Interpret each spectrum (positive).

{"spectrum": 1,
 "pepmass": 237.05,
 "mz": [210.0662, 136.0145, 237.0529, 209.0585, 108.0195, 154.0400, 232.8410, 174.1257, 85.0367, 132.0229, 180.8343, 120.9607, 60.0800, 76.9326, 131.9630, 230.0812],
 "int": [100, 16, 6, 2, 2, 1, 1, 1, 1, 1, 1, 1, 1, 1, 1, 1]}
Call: Likely calcium adduct ion: CaC6H15NO6+.

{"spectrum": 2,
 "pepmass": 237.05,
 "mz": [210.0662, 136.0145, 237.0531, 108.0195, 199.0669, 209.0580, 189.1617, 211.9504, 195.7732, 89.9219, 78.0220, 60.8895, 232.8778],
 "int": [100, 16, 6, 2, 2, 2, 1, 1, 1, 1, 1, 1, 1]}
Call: Likely calcium adduct ion: CaC6H15NO6+.

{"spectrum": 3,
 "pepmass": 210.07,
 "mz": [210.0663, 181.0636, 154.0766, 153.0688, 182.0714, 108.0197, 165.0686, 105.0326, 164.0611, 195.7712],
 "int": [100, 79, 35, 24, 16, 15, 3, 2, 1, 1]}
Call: Likely calcium adduct ion: CaC13H14+. A better scan would help confirm this.

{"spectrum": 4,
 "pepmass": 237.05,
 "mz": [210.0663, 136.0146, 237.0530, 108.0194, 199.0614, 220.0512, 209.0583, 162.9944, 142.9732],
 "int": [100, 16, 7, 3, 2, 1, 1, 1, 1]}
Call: Likely calcium adduct ion: CaC6H15NO6+.

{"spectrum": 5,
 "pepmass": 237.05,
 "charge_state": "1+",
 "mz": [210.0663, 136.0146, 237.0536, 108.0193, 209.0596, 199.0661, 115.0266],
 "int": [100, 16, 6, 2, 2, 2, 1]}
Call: Likely calcium adduct ion: CaC6H15NO6+.

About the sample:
Mass spectrometer: LTQ Orbitrap
Material: polyphenol standard compound
Run type: standard
Extract: 75% methanol with 0.1% formic acid
Data set: MSn study of polyphenol standards
MassIVE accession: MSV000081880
